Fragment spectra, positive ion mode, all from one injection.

MsmsSpectrum(title="F1", parent_mz=361.2227, charge_state="1+", ions=[(82.946, 0.059), (129.019, 1.000, "C5H5O4+"), (139.002, 0.052), (185.082, 0.460, "C9H13O4+ (C9H20O3 lost)"), (218.820, 0.046), (230.233, 0.043), (237.157, 0.041), (301.141, 0.365), (332.001, 0.052)])
-> [M+H]+ of C18H32O7, probably Tributyl citrate, CCCCOC(=O)CC(O)(CC(=O)OCCCC)C(=O)OCCCC. This ion alone may not settle the call. Elutes at 16.3 min.

MsmsSpectrum(title="F2", parent_mz=488.3954, charge_state="1+", ions=[(57.071, 0.556, "C4H9+"), (109.102, 0.093, "C8H13+"), (127.112, 0.314, "C8H15O+"), (208.798, 0.042), (327.254, 1.000, "C19H35O4+ (C8H19NO2 lost)")])
-> Tentative composition C27H54NO6+. Elutes at 15.7 min.

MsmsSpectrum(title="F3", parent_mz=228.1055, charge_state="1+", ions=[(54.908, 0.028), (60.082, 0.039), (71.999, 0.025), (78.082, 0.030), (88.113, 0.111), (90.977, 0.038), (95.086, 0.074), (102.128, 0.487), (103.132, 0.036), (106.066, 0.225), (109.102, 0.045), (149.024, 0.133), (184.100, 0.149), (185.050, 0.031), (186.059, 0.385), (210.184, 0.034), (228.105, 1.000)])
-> Neutral losses: C3H6 to 186.059. Tentative formulas, best first: C11H18NO2S+ (54% of fragment height). If right, neutral C11H17NO2S, [M+H]+. If C11H18NO2S+: fragments: 186.059 C8H12NO2S+, 109.102 C8H13+, 106.066 C7H8N+, 95.086 C7H11+, 88.113 C5H14N+, 60.082 C3H10N+. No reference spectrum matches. Elutes at 16.3 min.

MsmsSpectrum(title="F4", parent_mz=529.4227, charge_state="1+", ions=[(57.071, 0.184, "C4H9+"), (59.061, 1.000, "C2H7N2+"), (71.086, 0.218, "C5H11+"), (85.102, 0.072, "C6H13+"), (101.061, 0.075, "C5H9O2+"), (102.128, 0.041, "C6H16N+"), (111.045, 0.055, "C6H7O2+"), (147.065, 0.074, "C6H11O4+"), (311.259, 0.069, "C19H35O3+"), (371.410, 0.034), (521.441, 0.038)])
-> Tentative composition C29H57N2O6+. This ion alone may not settle the call. Elutes at 16.0 min.

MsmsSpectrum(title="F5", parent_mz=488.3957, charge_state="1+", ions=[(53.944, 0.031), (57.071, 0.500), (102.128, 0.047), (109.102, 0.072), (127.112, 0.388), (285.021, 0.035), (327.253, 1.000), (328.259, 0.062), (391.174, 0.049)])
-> Tentative composition C27H54NO6+. Elutes at 16.1 min.

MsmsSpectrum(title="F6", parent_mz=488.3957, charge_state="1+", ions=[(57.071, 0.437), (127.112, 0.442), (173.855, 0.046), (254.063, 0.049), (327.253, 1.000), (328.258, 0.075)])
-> Tentative composition C27H54NO6+. Elutes at 16.5 min.

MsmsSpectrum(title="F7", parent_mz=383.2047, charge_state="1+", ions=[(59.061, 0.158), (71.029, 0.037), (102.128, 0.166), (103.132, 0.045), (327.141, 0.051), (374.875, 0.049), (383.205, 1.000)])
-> Tentative composition C18H32NaO7+. This scan alone may not settle the call. Elutes at 15.8 min.

MsmsSpectrum(title="F8", parent_mz=529.4223, charge_state="1+", ions=[(57.071, 0.183, "C4H9+"), (59.061, 1.000, "C2H7N2+"), (71.086, 0.140, "C5H11+"), (74.099, 0.026), (85.102, 0.075, "C6H13+"), (101.061, 0.033), (111.044, 0.051, "C6H7O2+"), (129.055, 0.044, "C6H9O3+")])
-> Tentative composition C29H57N2O6+. This ion alone may not settle the call. Elutes at 16.4 min.

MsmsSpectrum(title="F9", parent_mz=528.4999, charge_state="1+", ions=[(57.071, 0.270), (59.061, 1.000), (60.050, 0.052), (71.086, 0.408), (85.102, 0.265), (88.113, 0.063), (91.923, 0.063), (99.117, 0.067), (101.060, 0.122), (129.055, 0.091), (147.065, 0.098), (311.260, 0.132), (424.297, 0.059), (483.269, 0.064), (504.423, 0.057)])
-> Composition C32H66NO4+; not identified further. This scan alone may not settle the call. Much of the strong signal is not assigned to this ion. Elutes at 15.9 min.

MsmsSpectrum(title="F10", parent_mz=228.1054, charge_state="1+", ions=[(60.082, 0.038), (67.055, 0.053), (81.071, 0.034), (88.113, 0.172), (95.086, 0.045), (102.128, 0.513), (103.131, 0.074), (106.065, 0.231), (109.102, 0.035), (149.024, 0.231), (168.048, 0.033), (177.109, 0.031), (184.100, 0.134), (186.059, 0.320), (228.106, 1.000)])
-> Neutral losses: C3H6 to 186.059. Tentative formulas, best first: C11H18NO2S+ (67% of fragment height). If right, neutral C11H17NO2S, [M+H]+. If C11H18NO2S+: fragment formulas: 186.059 C8H12NO2S+, 168.048 C8H10NOS+, 109.102 C8H13+, 106.065 C7H8N+, 95.086 C7H11+, 88.113 C5H14N+, 81.071 C6H9+, 67.055 C5H7+, 60.082 C3H10N+. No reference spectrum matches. Elutes at 15.8 min.

MsmsSpectrum(title="F11", parent_mz=488.3958, charge_state="1+", ions=[(57.071, 0.546, "C4H9+"), (67.055, 0.054, "C5H7+"), (109.102, 0.054, "C8H13+"), (127.112, 0.411, "C8H15O+"), (327.254, 1.000, "C19H35O4+ (C8H19NO2 lost)"), (328.258, 0.073)])
-> Tentative composition C27H54NO6+. Elutes at 16.0 min.

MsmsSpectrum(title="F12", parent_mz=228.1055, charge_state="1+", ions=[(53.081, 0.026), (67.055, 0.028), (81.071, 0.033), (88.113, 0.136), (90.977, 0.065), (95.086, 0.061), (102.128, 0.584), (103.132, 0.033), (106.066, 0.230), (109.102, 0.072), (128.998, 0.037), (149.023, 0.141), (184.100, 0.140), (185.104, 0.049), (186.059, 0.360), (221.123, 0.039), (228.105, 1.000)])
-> Neutral losses: C3H6 to 186.059. Tentative formulas, best first: C11H18NO2S+ (61% of fragment height). If right, neutral C11H17NO2S, [M+H]+. If C11H18NO2S+: main product ions: 186.059 C8H12NO2S+, 109.102 C8H13+, 106.066 C7H8N+, 95.086 C7H11+, 88.113 C5H14N+, 81.071 C6H9+, 67.055 C5H7+. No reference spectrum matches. Elutes at 16.5 min.

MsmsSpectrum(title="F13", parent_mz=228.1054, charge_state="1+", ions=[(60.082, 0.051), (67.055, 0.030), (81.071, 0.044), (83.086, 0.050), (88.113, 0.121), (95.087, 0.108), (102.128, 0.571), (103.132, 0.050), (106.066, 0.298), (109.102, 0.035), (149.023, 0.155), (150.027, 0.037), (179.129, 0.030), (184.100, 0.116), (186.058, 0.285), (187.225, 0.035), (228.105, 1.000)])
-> Neutral losses: C3H6 to 186.058. Fragments with one fitting formula: 109.102 C8H13+, 106.066 C7H8N+, 102.128 C6H16N+, 95.087 C7H11+, 88.113 C5H14N+, 83.086 C6H11+, 67.055 C5H7+, 60.082 C3H10N+. No formula scored well. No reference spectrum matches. Elutes at 16.2 min.

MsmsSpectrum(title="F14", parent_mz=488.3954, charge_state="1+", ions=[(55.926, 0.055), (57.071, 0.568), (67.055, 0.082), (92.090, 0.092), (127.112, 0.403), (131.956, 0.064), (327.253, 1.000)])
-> Tentative composition C27H54NO6+. Elutes at 16.6 min.

MsmsSpectrum(title="F15", parent_mz=528.5001, charge_state="1+", ions=[(57.071, 0.313, "C4H9+"), (59.061, 1.000), (69.921, 0.048), (71.021, 0.051), (71.086, 0.413, "C5H11+"), (77.923, 0.048), (85.102, 0.280, "C6H13+"), (101.061, 0.233, "C5H9O2+"), (129.055, 0.143, "C6H9O3+"), (147.065, 0.126, "C6H11O4+"), (311.258, 0.093)])
-> Likely formula C32H62O4 ([M+NH4]+, ion C32H66NO4+). Elutes at 16.4 min.
Candidates for C32H62O4 [M+NH4]+, with the chance of each: bis(11-methyldodecyl) hexanedioate, CC(C)CCCCCCCCCCOC(=O)CCCCC(=O)OCCCCCCCCCCC(C)C (0.16) | ditridecyl hexanedioate, CCCCCCCCCCCCCOC(=O)CCCCC(=O)OCCCCCCCCCCCCC (0.12) | not listed (0.72)

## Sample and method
Organism or sample type: Homo sapiens
This injection: extract: chloroform/methanol (2:1); method: positive mode (ESI+); material: plasma
Data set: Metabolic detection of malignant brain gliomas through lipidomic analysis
Tags: Malignant brain gliomas, Lipidomics
